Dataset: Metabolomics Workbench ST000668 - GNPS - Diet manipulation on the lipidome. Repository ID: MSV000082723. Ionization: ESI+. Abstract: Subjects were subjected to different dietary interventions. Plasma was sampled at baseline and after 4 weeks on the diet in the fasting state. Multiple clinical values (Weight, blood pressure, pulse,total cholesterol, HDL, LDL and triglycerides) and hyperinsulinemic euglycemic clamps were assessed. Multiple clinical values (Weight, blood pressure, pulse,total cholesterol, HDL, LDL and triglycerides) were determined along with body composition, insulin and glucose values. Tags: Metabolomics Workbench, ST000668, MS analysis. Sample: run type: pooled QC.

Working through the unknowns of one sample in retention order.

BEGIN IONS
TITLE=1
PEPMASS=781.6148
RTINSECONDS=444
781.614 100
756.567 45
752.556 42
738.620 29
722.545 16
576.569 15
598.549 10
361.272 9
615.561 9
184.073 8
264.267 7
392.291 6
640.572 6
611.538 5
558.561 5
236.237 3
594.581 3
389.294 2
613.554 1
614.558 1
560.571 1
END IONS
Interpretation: Neutral losses: C3H9N to 722.545. Fragments: 722.545 C40H78NNaO6P+, 640.572 C37H80NNaO3P+, 594.581 C38H76NO3+, 236.237 C16H30N+. Ion formula probably C43H87N2NaO6P+.

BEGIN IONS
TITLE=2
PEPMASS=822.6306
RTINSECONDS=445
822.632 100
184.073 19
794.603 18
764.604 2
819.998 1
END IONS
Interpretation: Neutral losses: C2H4 to 794.603. Assigned ions: 794.603 C46H85NO7P+, 184.073 C5H15NO4P+. Ion formula probably C48H89NO7P+. (p = 0.57)

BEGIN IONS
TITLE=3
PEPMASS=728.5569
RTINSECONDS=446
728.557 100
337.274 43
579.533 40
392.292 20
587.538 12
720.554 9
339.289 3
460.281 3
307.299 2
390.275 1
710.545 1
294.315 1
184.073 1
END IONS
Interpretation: Neutral losses: C2H8NO4P to 587.538. Assigned ions: 587.538 C39H71O3+, 579.533 C37H71O4+, 460.281 C23H43NO6P+, 339.289 C21H39O3+, 337.274 C21H37O3+. A weak lead: PE O-36:3, C41H78NO7P, [M+H]+. (p = 0.50)

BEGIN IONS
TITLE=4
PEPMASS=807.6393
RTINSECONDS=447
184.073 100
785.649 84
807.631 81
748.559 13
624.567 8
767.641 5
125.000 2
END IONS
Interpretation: Ion formula probably C45H89N2NaO6P+. (p = 0.85)

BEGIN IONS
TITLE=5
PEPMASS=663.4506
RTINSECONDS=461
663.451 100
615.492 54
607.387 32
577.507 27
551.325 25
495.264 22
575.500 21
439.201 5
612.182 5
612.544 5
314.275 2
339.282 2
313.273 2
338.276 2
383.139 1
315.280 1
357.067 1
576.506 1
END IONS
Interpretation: Neutral losses: C4H8 to 607.387. Ion C42H64O4P+, likely [M+H]+ of C42H63O4P; structure open.

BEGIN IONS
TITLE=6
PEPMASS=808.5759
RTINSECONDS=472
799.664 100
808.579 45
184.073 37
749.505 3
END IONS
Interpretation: Ion formula probably C44H84NNaO8P+. Some main peaks are unassigned, so the spectrum may be mixed.

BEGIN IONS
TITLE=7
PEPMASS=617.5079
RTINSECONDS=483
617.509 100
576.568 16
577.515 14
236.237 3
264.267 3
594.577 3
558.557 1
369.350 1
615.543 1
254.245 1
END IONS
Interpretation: Ion formula probably C37H70NaO5+.

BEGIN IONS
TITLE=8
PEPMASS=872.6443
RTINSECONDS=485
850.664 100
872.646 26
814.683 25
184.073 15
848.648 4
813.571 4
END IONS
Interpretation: Ion formula probably C50H92NNaO7P+. Another ion of the same compound would help confirm this. Some main peaks are unassigned, so the spectrum may be mixed.

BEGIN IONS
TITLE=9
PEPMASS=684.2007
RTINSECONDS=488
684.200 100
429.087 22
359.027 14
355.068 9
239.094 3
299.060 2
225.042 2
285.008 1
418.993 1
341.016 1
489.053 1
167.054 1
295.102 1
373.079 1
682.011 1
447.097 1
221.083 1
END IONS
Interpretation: Likely siloxane background ion. (p = 0.95)

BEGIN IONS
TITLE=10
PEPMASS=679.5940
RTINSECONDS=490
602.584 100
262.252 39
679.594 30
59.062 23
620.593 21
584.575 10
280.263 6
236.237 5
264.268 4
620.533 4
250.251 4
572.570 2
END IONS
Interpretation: Tentative formulas, best first: C41H79N2O5+ (score 0.20, explains 81%).

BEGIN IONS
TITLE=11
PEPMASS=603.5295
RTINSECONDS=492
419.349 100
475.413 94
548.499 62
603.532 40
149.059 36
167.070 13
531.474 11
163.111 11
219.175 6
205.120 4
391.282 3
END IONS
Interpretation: Ion formula probably C39H71O4+. Another ion of the same compound would help confirm this. (p = 0.77)

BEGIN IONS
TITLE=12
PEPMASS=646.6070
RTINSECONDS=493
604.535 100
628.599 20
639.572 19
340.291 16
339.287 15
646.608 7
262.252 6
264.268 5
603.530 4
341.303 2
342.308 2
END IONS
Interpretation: Neutral losses: H2O to 628.599. Composition C42H80NO3+; not identified further. This scan alone may not settle the call. Some main peaks are unassigned, so the spectrum may be mixed.

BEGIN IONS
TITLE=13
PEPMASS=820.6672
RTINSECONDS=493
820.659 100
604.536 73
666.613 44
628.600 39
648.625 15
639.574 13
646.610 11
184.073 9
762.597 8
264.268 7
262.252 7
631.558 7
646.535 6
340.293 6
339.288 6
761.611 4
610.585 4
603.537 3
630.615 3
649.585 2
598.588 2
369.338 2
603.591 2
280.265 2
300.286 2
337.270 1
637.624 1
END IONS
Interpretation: Likely the lipid HexCer 41:1;O2 (C47H91NO8, [M+Na]+). Another ion of the same compound would help confirm this. (p = 0.74)

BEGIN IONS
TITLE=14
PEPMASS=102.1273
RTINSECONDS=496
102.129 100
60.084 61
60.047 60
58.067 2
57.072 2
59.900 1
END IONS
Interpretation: Ion formula probably C6H16N+. Some main peaks are unassigned, so the spectrum may be mixed.

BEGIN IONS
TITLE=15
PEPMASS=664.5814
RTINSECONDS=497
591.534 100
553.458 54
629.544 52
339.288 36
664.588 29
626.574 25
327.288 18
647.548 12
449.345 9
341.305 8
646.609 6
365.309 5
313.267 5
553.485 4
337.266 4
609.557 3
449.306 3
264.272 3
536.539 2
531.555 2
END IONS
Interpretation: Neutral losses: H2O + NH3 to 629.544. Ion formula probably C41H78NO5+. Likely class: Glycerolipids. (p = 0.74)

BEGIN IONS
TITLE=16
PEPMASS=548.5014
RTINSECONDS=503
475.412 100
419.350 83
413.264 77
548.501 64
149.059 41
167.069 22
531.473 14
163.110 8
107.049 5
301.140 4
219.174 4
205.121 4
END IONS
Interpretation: Assigned ions: 475.412 C31H55O3+, 419.350 C27H47O3+. Likely Irganox 1076, CCCCCCCCCCCCCCCCCCOC(=O)CCc1cc(C(C)(C)C)c(O)c(C(C)(C)C)c1 or a close isomer (C35H62O3, [M+NH4]+). Likely class: Fatty Acyls. (p = 0.75).
Structure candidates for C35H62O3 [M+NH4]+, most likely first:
Irganox 1076, CCCCCCCCCCCCCCCCCCOC(=O)CCc1cc(C(C)(C)C)c(O)c(C(C)(C)C)c1 (0.75)
octadecyl 3-(2,3-ditert-butyl-4-hydroxyphenyl)propanoate, CCCCCCCCCCCCCCCCCCOC(=O)CCc1ccc(O)c(C(C)(C)C)c1C(C)(C)C (0.03)
something else (0.22)

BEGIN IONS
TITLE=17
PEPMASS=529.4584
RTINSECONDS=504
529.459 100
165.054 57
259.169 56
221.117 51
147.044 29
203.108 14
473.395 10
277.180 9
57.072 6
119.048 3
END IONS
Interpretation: Neutral losses: C4H8 to 473.395. [M+H]+ of C35H60O3; a weak lead is CCCCCCCCCCCCCCCCCCOC(=O)C=Cc1cc(C(C)(C)C)c(O)c(C(C)(C)C)c1 or something close to it. Likely class: Fatty Acyls. (p = 0.70).
Structure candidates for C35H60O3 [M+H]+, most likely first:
CCCCCCCCCCCCCCCCCCOC(=O)C=Cc1cc(C(C)(C)C)c(O)c(C(C)(C)C)c1 (0.70)
something else (0.30)

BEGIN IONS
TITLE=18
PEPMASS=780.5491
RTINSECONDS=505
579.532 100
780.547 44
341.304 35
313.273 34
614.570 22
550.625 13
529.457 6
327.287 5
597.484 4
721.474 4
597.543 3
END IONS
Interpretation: Fragments: 721.474 C39H71NaO8P+, 614.570 C37H76NO5+, 341.304 C21H41O3+, 327.287 C20H39O3+, 313.273 C19H37O3+. Likely the lipid PC 34:2 (C42H80NO8P, [M+Na]+). (p = 0.76)

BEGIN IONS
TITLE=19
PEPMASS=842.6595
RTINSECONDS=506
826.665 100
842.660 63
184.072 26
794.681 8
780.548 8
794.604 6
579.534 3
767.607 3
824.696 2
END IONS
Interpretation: Composition C48H93NO8P+; not identified further.
